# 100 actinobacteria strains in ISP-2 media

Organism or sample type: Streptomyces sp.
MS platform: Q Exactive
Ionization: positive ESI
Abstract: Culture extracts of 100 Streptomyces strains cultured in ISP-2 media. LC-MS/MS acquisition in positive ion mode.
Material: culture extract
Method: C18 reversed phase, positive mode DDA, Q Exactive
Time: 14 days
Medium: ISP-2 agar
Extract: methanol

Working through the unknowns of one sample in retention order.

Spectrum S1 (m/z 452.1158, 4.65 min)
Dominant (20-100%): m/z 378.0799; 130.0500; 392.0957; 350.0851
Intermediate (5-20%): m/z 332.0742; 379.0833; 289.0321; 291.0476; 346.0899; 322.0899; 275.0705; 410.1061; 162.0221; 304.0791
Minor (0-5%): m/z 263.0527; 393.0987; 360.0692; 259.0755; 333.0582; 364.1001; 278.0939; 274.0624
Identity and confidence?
Losses from the precursor: C2H4O2 to 392.0957. Fragments with one fitting formula: 130.0500 C5H8NO3+. Tentative formulas, best first: C24H22NO6S+ (score 0.12, explains 91%). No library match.

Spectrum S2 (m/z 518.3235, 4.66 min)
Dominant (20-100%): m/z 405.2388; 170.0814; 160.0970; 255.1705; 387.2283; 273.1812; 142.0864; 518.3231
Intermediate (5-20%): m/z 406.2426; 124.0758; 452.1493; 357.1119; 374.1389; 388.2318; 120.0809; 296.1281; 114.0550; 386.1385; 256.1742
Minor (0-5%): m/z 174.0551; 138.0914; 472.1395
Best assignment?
Fragments with one fitting formula: 170.0814 C8H12NO3+, 160.0970 C7H14NO3+, 142.0864 C7H12NO2+, 124.0758 C7H10NO+, 120.0809 C8H10N+, 114.0550 C5H8NO2+. No formula scored well. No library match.

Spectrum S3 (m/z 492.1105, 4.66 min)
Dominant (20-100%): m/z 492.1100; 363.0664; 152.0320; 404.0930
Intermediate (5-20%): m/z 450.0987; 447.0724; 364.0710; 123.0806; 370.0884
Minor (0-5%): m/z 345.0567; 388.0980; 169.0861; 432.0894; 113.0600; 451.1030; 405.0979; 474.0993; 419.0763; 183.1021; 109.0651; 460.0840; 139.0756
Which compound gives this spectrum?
Fragments with one fitting formula: 169.0861 C9H13O3+, 139.0756 C8H11O2+, 123.0806 C8H11O+, 113.0600 C6H9O2+, 109.0651 C7H9O+. No formula scored well. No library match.

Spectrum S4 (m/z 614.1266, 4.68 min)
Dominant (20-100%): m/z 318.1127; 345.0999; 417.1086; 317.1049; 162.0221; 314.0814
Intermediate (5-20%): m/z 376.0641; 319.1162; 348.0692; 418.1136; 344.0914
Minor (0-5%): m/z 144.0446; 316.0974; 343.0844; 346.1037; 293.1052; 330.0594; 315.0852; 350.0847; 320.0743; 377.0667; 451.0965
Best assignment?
Tentative formulas, best first: C28H28N3O9S2+ (score 0.16, explains 100%). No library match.

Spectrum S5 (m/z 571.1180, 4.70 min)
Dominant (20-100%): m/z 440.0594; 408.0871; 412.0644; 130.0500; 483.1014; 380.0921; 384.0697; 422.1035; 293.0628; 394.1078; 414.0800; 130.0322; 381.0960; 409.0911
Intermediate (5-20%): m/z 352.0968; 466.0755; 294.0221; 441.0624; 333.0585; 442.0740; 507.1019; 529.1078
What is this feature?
Losses from the precursor: C2H2O to 529.1078, CH2O2 + H2O to 507.1019. Fragments with one fitting formula: 130.0500 C5H8NO3+. No formula scored well. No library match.

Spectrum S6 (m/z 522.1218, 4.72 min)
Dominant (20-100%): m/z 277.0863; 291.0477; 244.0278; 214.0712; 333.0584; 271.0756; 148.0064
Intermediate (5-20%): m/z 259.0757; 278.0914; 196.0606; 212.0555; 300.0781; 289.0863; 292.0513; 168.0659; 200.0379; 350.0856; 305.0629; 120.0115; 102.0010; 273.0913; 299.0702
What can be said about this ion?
Tentative formulas, best first: C27H24NO8S+ (score 0.55, explains 92%); C19H28N3O10S2+ (score 0.21, explains 100%). Under C27H24NO8S+: peaks explained: 350.0856 C20H16NO3S+, 333.0584 C20H13O3S+, 305.0629 C19H13O2S+, 299.0702 C20H11O3+, 291.0477 C18H11O2S+, 289.0863 C19H13O3+, 277.0863 C18H13O3+, 273.0913 C19H13O2+, 271.0756 C19H11O2+, 259.0757 C18H11O2+, 244.0278 C9H10NO5S+, 214.0712 C9H12NO5+, 212.0555 C9H10NO5+, 200.0379 C8H10NO3S+, 196.0606 C9H10NO4+, 168.0659 C8H10NO3+, 148.0064 C4H6NO3S+, 120.0115 C3H6NO2S+, 102.0010 C3H4NOS+. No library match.

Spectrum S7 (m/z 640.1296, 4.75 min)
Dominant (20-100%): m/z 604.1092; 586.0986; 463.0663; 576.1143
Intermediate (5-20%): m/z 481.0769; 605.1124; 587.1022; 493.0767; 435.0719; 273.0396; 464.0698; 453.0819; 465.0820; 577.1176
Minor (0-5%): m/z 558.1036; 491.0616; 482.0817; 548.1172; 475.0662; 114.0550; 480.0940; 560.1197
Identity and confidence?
Tentative composition C30H26NO15+. Another ion of the same compound would help confirm this. Estimated probability 0.85.
Annotated peaks: 273.0396 C14H9O6+; 435.0719 C23H15O9+; 453.0819 C23H17O10+; 463.0663 C24H15O10+; 465.0820 C24H17O10+; 481.0769 C24H17O11+; 493.0767 C25H17O11+; 558.1036 C29H20NO11+ (loss of CH6O4); 576.1143 C29H22NO12+ (loss of CH2O2 + H2O); 586.0986 C30H20NO12+ (loss of 3 H2O); 604.1092 C30H22NO13+ (loss of 2 H2O)

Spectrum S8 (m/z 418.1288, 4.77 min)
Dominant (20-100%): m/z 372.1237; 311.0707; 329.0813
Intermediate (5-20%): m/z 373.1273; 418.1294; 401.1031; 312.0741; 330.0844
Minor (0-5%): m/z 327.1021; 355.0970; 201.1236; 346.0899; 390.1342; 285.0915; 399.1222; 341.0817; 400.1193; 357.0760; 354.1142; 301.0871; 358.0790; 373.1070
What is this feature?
Tentative composition C24H20NO6+. Estimated probability 0.63.
Annotated peaks: 311.0707 C21H11O3+; 327.1021 C22H15O3+ (loss of C2H5NO3); 329.0813 C21H13O4+ (loss of C3H7NO2); 372.1237 C23H18NO4+ (loss of CH2O2); 401.1031 C24H17O6+ (loss of NH3); 418.1294 precursor
